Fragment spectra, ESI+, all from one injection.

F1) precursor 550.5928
strong (>30%): 550.5948 [C37H76NO+ (precursor)]
medium (5-30%): 267.2688 [C18H35O+] 268.2718 268.2928 284.3322 [C19H42N+] 296.2941 [C19H38NO+] 296.3315 [C20H42N+] 298.3079 300.3259 [C19H42NO+] 356.3900 [C23H50NO+] 548.6114
weak (<5%): 265.0979 282.3173 [C19H40N+] 295.3114 297.3323 299.3513 325.2705 338.3836 340.3836 357.3895 534.6035 535.6014
Result: Ion formula probably C37H76NO+. A better scan would help confirm this. Confidence 0.80. Retention time: 11.7 min.

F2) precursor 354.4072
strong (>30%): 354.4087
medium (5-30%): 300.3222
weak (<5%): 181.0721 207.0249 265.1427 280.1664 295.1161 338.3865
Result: Ion formula probably C24H52N+. A better scan would help confirm this. Retention time: 11.7 min.

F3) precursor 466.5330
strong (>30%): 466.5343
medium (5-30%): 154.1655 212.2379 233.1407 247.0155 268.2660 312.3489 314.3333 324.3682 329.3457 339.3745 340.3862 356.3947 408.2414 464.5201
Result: Ion formula probably C32H68N+. A better scan would help confirm this. Retention time: 11.7 min.

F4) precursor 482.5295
strong (>30%): 328.3565 [C21H46NO+] 480.5500
medium (5-30%): 284.3315 [C19H42N+] 310.3461 [C21H44N+] 329.3582 356.3898 [C23H50NO+]
weak (<5%): 256.2976 282.3239 330.3687
Result: Ion formula probably C32H68NO+. Confidence 0.53. Retention time: 11.9 min.

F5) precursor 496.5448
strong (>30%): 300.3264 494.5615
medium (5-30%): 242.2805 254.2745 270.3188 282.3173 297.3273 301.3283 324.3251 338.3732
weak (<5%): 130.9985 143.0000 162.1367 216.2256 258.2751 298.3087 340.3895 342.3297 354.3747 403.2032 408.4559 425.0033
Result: Ion formula probably C33H70NO+. A better scan would help confirm this. Retention time: 11.9 min.

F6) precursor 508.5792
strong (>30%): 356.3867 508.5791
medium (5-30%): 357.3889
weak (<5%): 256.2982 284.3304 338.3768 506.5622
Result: Ion formula probably C35H74N+. A better scan would help confirm this. Retention time: 11.9 min.

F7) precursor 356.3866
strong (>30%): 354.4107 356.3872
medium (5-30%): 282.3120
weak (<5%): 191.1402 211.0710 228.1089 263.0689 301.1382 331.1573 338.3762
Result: Ion formula probably C23H50NO+. A better scan would help confirm this. Some main peaks are unassigned, so the spectrum may be mixed. Retention time: 12.0 min.

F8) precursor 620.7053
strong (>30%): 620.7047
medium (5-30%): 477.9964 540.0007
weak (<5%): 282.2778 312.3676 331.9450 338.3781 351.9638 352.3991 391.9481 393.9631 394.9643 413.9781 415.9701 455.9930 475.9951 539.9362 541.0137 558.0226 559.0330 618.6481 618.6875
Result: Reads as inorganic or metal-containing ion. A better scan would help confirm this. Confidence 0.78. Retention time: 12.1 min.

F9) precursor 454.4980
strong (>30%): 300.3257 [C19H42NO+] 452.5163
medium (5-30%): 282.3163 [C19H40N+] 301.3284
weak (<5%): 356.3942
Result: Ion formula probably C30H64NO+. A better scan would help confirm this. Confidence 0.65. Retention time: 12.1 min.

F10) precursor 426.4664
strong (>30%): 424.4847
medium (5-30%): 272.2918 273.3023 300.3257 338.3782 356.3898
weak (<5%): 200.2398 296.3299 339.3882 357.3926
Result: The ion is C28H60NO+. A better scan would help confirm this. Some main peaks are unassigned, so the spectrum may be mixed. Retention time: 12.1 min.

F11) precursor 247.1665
strong (>30%): 124.0880 [C6H10N3+]
medium (5-30%): 107.0625 125.0907 148.0875 [C8H10N3+ loss of C4H9N3] 165.1136 [C8H13N4+ loss of C4H6N2] 189.1124
Result: Ion formula probably C12H19N6+. Confidence 0.74. Retention time: 12.2 min.

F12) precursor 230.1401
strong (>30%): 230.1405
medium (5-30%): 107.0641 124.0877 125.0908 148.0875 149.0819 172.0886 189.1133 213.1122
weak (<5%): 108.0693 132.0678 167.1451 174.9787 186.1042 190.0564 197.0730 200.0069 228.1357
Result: Ion formula probably C12H16N5+. A better scan would help confirm this. Retention time: 12.3 min.

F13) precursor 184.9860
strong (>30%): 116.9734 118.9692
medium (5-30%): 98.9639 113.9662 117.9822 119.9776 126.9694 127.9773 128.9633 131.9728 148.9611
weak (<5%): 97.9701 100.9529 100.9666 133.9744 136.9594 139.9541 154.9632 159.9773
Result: Reads as inorganic or metal-containing ion. Confidence 0.80. Retention time: 12.4 min.

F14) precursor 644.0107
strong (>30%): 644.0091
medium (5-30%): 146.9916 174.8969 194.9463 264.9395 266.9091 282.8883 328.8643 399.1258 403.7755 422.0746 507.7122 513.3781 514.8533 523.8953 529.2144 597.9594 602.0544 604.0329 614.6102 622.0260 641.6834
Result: Reads as inorganic or metal-containing ion. Confidence 0.65. Retention time: 12.6 min.

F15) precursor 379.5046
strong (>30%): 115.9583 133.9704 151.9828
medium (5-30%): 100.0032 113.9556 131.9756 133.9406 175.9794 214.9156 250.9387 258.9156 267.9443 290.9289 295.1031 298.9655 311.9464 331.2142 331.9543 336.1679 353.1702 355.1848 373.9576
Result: Reads as inorganic or metal-containing ion. Confidence 0.65. Retention time: 12.6 min.

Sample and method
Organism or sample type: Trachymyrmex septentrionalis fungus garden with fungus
MS platform: maXis
Run details: material: fungus garden; extract: dichloromethane-methanol 2:1; strain: JKS1884; method: C18 reverse phase, ESI positive, maXis Q-TOF
Title: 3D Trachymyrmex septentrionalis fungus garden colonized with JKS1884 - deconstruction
